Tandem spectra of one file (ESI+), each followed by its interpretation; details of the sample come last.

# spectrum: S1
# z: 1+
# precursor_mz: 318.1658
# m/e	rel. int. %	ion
159.077	100.0	C6H11N2O3+
141.066	98.2	C6H9N2O2+
86.097	78.8	C5H12N+
187.072	73.1	C7H11N2O4+
132.102	68.8	C6H14NO2+
247.129	23.8	C10H19N2O5+
201.123	22.5	C9H17N2O3+
102.055	17.6	C4H8NO2+
173.129	16.2	C8H17N2O2+
124.039	13.0	C6H6NO2+
84.045	12.5	C4H6NO+
129.102	8.6	C6H13N2O+
115.087	6.7	C5H11N2O+
96.045	6.4	C5H6NO+
88.040	5.7	C3H6NO2+
143.119	5.6	C7H15N2O+
212.092	4.9	C10H14NO4+
197.129	4.8	C10H17N2O2+
142.050	4.5	C6H8NO3+
243.134	4.4	C11H19N2O4+
254.150	4.3	C12H20N3O3+
162.076	4.3	C6H12NO4+
189.124	3.4
144.066	3.3
229.118	3.3
84.081	3.3
113.071	3.2
114.055	2.9
141.102	2.5
170.045	2.5
130.106	2.4
166.086	2.3
129.066	2.3
99.055	2.1
Annotation: [M+H]+ of C13H23N3O6; a weak lead is Gly-Glu-Leu, CC(C)CC(NC(=O)C(CCC(=O)O)NC(=O)CN)C(=O)O or something close to it. Estimated probability 0.51. Retention 1.1 min.
Chance of each structure for C13H23N3O6 [M+H]+: Gly-Glu-Leu, CC(C)CC(NC(=O)C(CCC(=O)O)NC(=O)CN)C(=O)O 33%; Gly-Glu-Ile, CCC(C)C(NC(=O)C(CCC(=O)O)NC(=O)CN)C(=O)O 9%; not listed 58%

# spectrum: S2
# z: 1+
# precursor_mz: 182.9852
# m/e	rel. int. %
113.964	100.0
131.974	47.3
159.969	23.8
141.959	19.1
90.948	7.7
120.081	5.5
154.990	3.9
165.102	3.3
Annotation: Reads as inorganic or metal-containing ion. Estimated probability 0.80. Retention 0.9 min.

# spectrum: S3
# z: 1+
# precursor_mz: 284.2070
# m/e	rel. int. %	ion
239.149	100.0	C10H23O6+
89.060	57.4	C4H9O2+
133.086	50.3	C6H13O3+
207.074	8.5
177.113	8.4
197.129	7.7
132.102	7.3
84.045	6.7
86.097	5.4
151.097	5.2	C6H15O4+
225.085	4.8
129.102	4.3
243.134	3.8
110.071	3.6
84.081	3.4
195.122	3.1
136.076	3.0
266.031	2.7
284.205	2.6	C12H30NO6+ precursor
156.078	2.2
Annotation: Tentatively 3,6,9,12,15-Pentaoxaheptadecan-1-ol, CCOCCOCCOCCOCCOCCO (C12H26O6, [M+NH4]+). Likely class: Organooxygen compounds. Estimated probability 0.52. Retention 1.0 min.
Chance of each structure for C12H26O6 [M+NH4]+: 3,6,9,12,15-Pentaoxaheptadecan-1-ol, CCOCCOCCOCCOCCOCCO 52%; not listed 48%

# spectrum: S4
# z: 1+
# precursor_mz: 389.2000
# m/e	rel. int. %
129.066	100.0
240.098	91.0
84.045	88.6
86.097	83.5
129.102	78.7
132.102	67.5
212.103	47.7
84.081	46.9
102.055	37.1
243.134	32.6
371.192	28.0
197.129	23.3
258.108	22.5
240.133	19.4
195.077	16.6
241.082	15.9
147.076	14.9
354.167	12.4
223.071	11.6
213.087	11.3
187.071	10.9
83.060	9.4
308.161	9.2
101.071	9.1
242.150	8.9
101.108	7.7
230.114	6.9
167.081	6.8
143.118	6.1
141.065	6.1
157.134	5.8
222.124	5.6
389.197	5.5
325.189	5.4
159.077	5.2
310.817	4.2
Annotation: By mass alone: 147.076 C5H11N2O3+, 141.065 C6H9N2O2+, 129.066 C5H9N2O2+, 102.055 C4H8NO2+, 101.108 C5H13N2+, 101.071 C4H9N2O+, 86.097 C5H12N+, 84.081 C5H10N+, 84.045 C4H6NO+, 83.060 C4H7N2+. Retention 1.4 min.

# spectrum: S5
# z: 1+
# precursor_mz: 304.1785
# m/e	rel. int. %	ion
304.177	100.0	C15H22N5O2+ precursor
245.129	91.7	C14H17N2O2+
86.097	75.5	C5H12N+
132.102	44.0	C6H14NO2+
217.134	25.8	C13H17N2O+
240.134	25.4
173.056	21.7
145.061	19.1
127.050	17.8	C5H7N2O2+
189.123	17.2
287.151	17.1	C15H19N4O2+
143.118	14.5	C7H15N2O+
145.097	13.9	C6H13N2O2+
159.113	13.3	C7H15N2O2+
88.039	10.8	C3H6NO2+
223.107	7.2
98.060	7.2	C5H8NO+
85.040	7.1	C3H5N2O+
173.092	6.9
244.146	5.1	C14H18N3O+
120.081	5.1	C8H10N+
200.107	4.0	C13H14NO+
175.087	3.7	C10H11N2O+
286.140	3.4
155.045	3.3
187.108	3.1
258.145	3.0
110.024	2.7
201.123	2.7
99.055	2.6
91.054	2.5
269.113	2.5
268.130	2.5
101.071	2.3
216.150	2.2
247.130	2.1
Annotation: [M+H]+ of C15H21N5O2; probably N=C(N)NCCCC1NC(=O)C(Cc2ccccc2)NC1=O or a near isomer. Likely class: Carboxylic acids and derivatives. Estimated probability 0.71. Retention 1.1 min.
Chance of each structure for C15H21N5O2 [M+H]+: N=C(N)NCCCC1NC(=O)C(Cc2ccccc2)NC1=O 71%; not listed 29%

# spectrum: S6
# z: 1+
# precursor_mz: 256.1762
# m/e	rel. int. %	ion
89.060	100.0	C4H9O2+ (*CCOCCO)
239.149	73.4	C10H23O6+
133.086	69.4	C6H13O3+ (*CCOCCOCCO)
192.054	11.9
210.065	9.1
177.112	7.9	C8H17O4+ (*CCOCCOCCOCCO)
215.070	7.2
232.929	6.9
151.097	6.5	C6H15O4+ (*OCCOCCOCCO)
176.127	6.4
149.117	6.1	C7H17O3+
195.122	5.4	C8H19O5+ (*OCCOCCOCCOCCO)
84.081	5.1
250.939	4.9
120.081	4.5
84.960	4.2
129.102	4.1
204.934	3.2
233.081	3.1
176.939	3.1
107.070	2.8
158.928	2.5
Annotation: [M+NH4]+ of C10H22O6, probably pentaethylene glycol, OCCOCCOCCOCCOCCO. Likely class: Organooxygen compounds. Estimated probability 0.88. Retention 1.0 min.
Chance of each structure for C10H22O6 [M+NH4]+: pentaethylene glycol, OCCOCCOCCOCCOCCO 88%; not listed 12%

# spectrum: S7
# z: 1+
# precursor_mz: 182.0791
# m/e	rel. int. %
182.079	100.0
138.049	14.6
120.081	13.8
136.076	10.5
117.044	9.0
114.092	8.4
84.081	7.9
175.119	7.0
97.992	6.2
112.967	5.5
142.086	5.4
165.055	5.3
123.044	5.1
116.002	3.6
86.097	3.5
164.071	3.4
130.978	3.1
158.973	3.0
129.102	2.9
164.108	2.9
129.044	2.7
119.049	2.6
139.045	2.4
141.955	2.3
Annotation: Best ion formula, uncertain: C7H13NNaO3+. A better scan would help confirm this. Retention 1.0 min.

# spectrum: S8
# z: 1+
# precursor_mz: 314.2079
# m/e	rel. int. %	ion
215.139	100.0	C10H19N2O3+
169.134	13.9	C9H17N2O+
314.208	13.4	C15H28N3O4+ precursor
197.129	11.6	C10H17N2O2+
152.057	8.9
163.042	2.7
145.032	2.3
Annotation: [M+H]+ of C15H27N3O4; probably Val-Pro-Val, CC(C)C(N)C(=O)N1CCCC1C(=O)NC(C(=O)O)C(C)C or a near isomer. Estimated probability 0.71. Retention 1.4 min.
Chance of each structure for C15H27N3O4 [M+H]+: Val-Pro-Val, CC(C)C(N)C(=O)N1CCCC1C(=O)NC(C(=O)O)C(C)C 71%; not listed 29%

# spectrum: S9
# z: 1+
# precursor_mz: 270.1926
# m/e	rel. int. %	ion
270.193	100.0	C12H24N5O2+ precursor
211.144	80.5	C11H19N2O2+
183.149	22.5	C10H19N2O+
253.166	13.5	C12H21N4O2+
110.071	6.1	C5H8N3+
98.060	4.5	C5H8NO+
210.160	4.0	C11H20N3O+
111.075	3.1
146.069	2.7
182.165	2.6
86.097	2.4
182.081	2.4
225.172	2.0
252.153	1.9
184.097	1.8
166.123	1.6
Annotation: [M+H]+ of C12H23N5O2; a weak lead is cyclo(L-Leu-Arg), CC(C)CC1NC(=O)C(CCCNC(=N)N)NC1=O or something close to it. Likely class: Carboxylic acids and derivatives. Estimated probability 0.51. Retention 1.2 min.
Chance of each structure for C12H23N5O2 [M+H]+: cyclo(L-Leu-Arg), CC(C)CC1NC(=O)C(CCCNC(=N)N)NC1=O 36%; CCC(C)C1NC(=O)C(CCCNC(=N)N)NC1=O (in silico) 8%; not listed 56%

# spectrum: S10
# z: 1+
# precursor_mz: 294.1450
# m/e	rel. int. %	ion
120.081	100.0	C8H10N+
276.134	97.0	C14H18N3O3+
166.086	66.2	C9H12NO2+
83.061	52.1	C4H7N2+
231.113	44.1	C13H15N2O2+
277.119	38.3	C14H17N2O4+
84.045	36.2	C4H6NO+
84.081	14.5	C5H10N+
230.129	12.0	C13H16N3O+
86.097	11.2	C5H12N+
129.103	9.9	C6H13N2O+
101.071	9.7	C4H9N2O+
186.092	9.3	C12H12NO+
259.109	6.6	C14H15N2O3+
294.144	5.8	C14H20N3O4+ precursor
147.113	4.8	C6H15N2O2+
129.066	3.9
130.086	3.3
232.099	3.0
248.788	2.6
244.166	2.6
116.071	2.5
205.099	2.4
Annotation: [M+H]+ of C14H19N3O4; a weak lead is Gln-Phe, NC(=O)CCC(N)C(=O)NC(Cc1ccccc1)C(=O)O or something close to it. Estimated probability 0.69. Retention 1.3 min.
Chance of each structure for C14H19N3O4 [M+H]+: Gln-Phe, NC(=O)CCC(N)C(=O)NC(Cc1ccccc1)C(=O)O 69%; not listed 31%

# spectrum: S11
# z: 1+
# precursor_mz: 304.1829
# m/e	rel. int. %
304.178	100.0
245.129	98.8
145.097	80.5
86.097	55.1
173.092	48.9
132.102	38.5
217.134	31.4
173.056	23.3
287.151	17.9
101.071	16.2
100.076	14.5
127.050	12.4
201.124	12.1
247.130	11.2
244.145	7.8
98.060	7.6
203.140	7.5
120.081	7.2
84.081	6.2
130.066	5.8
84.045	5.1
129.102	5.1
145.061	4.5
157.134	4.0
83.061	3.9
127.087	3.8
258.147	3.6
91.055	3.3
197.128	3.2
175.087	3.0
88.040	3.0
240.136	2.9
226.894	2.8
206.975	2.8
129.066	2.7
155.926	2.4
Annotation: By mass alone: 130.066 C9H8N+, 120.081 C8H10N+, 101.071 C4H9N2O+, 98.060 C5H8NO+, 86.097 C5H12N+, 84.081 C5H10N+, 84.045 C4H6NO+. Retention 1.4 min.

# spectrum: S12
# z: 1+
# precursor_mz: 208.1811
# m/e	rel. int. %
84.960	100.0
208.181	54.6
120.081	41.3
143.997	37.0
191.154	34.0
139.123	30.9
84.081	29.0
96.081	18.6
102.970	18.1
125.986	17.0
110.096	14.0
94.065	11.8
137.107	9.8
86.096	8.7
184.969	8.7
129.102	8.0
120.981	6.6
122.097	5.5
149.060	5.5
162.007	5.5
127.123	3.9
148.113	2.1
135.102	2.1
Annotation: Losses from the precursor: NH3 to 191.154. By mass alone: 139.123 C8H15N2+, 137.107 C8H13N2+, 122.097 C8H12N+, 120.081 C8H10N+, 110.096 C7H12N+, 96.081 C6H10N+, 94.065 C6H8N+, 86.096 C5H12N+, 84.081 C5H10N+. Retention 1.0 min.

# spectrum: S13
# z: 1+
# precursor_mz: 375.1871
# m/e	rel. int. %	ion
129.102	100.0	C6H13N2O+
86.097	85.2	C5H12N+
244.093	56.4	C9H14N3O5+
226.083	54.2	C9H12N3O4+
84.045	50.1	C4H6NO+
84.081	47.4	C5H10N+
132.102	44.6	C6H14NO2+
294.145	39.6	C14H20N3O4+
216.098	38.4	C8H14N3O4+
226.118	36.9	C10H16N3O3+
102.055	35.2	C4H8NO2+
133.061	33.4	C4H9N2O3+
181.061	25.4	C8H9N2O3+
199.072	24.4	C8H11N2O4+
88.039	22.1	C3H6NO2+
87.055	22.0	C3H7N2O+
209.092	20.4	C10H13N2O3+
201.123	20.0	C9H17N2O3+
209.056	17.8
357.177	17.4	C15H25N4O6+
227.066	16.4	C9H11N2O5+
244.129	14.6	C10H18N3O4+
197.129	13.7	C10H17N2O2+
198.088	13.2	C8H12N3O3+
243.135	13.2	C11H19N2O4+
262.140	11.8	C10H20N3O5+
129.066	10.4	C5H9N2O2+
340.153	9.9
312.156	9.6	C14H22N3O5+
171.077	9.4	C7H11N2O3+
115.050	8.9	C4H7N2O2+
281.114	8.7	C13H17N2O5+
183.113	8.6	C9H15N2O2+
169.061	8.5	C7H9N2O3+
173.056	8.4	C6H9N2O4+
298.140	8.3	C13H20N3O5+
Annotation: [M+H]+ of C15H26N4O7; a weak lead is Asp-Gln-Ile, CCC(C)C(NC(=O)C(CCC(N)=O)NC(=O)C(N)CC(=O)O)C(=O)O or something close to it. Estimated probability 0.51. Retention 1.1 min.

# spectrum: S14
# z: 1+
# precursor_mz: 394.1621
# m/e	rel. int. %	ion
185.092	100.0	C8H13N2O3+
279.134	47.5	C14H19N2O4+
213.087	37.9	C9H13N2O4+
136.076	33.8	C8H10NO+
394.163	24.1	C18H24N3O7+ precursor
317.115	22.2	C16H17N2O5+
182.082	17.1	C9H12NO3+
359.124	16.1	C18H19N2O6+
231.098	16.0	C9H15N2O5+
167.081	15.3	C8H11N2O2+
196.061	12.8	C9H10NO4+
125.071	12.0	C6H9N2O+
88.040	11.0	C3H6NO2+
165.055	9.8	C9H9O3+
243.115	9.0	C14H15N2O2+
162.147	5.3
246.190	5.2
371.952	5.0
Annotation: [M+H]+ of C18H23N3O7; a weak lead is Asp-Pro-Tyr, NC(CC(=O)O)C(=O)N1CCCC1C(=O)NC(Cc1ccc(O)cc1)C(=O)O or something close to it. Estimated probability 0.67. Retention 1.0 min.
Chance of each structure for C18H23N3O7 [M+H]+: Asp-Pro-Tyr, NC(CC(=O)O)C(=O)N1CCCC1C(=O)NC(Cc1ccc(O)cc1)C(=O)O 67%; not listed 33%

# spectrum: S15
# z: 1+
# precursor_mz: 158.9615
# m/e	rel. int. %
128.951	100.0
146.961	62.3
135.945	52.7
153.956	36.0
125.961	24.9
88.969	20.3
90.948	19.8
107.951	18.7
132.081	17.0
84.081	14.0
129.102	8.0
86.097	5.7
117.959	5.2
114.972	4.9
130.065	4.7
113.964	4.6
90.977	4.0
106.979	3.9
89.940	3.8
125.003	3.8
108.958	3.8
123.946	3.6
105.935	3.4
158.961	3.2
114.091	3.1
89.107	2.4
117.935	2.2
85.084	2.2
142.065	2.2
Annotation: Reads as inorganic or metal-containing ion. Estimated probability 0.80. Retention 1.2 min.

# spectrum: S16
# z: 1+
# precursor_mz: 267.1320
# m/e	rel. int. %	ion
166.086	100.0	C9H12NO2+
120.081	64.9	C8H10N+
267.134	36.5	C13H19N2O4+ precursor
129.102	17.8	C6H13N2O+
86.096	16.8	C5H12N+
221.129	16.6	C12H17N2O2+
84.081	12.3	C5H10N+
84.045	12.1	C4H6NO+
249.123	7.0	C13H17N2O3+
220.907	6.6
203.118	5.1	C12H15N2O+
136.076	3.5
249.067	3.4
88.039	3.3
130.050	3.0
193.133	2.9
240.134	2.7
102.055	2.6
126.056	2.5
175.120	2.2
Annotation: Best ion formula, uncertain: C13H19N2O4+. Estimated probability 0.69. Retention 1.4 min.
Chance of each structure for C13H18N2O4 [M+H]+: H-Thr-Phe-OH, CC(O)C(N)C(=O)NC(Cc1ccccc1)C(=O)O 11%; not listed 89%

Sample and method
Sample origin: Bacillus subtilis
Mass spectrometer: Q Exactive
Study design: Bacillus subtilis variants recovered before (pre-ST) and after (post-ST) coculture with the soil fungus Setophoma terrestris were profiled by LC-MS/MS. The study asks how the metabolome changed, notably lipopeptides, and what drives the gain of antifungal activity. Many runs here (Bsub4_N) are bioactivity-guided fractions.
Project: Bacillus-Fungus interaction IV
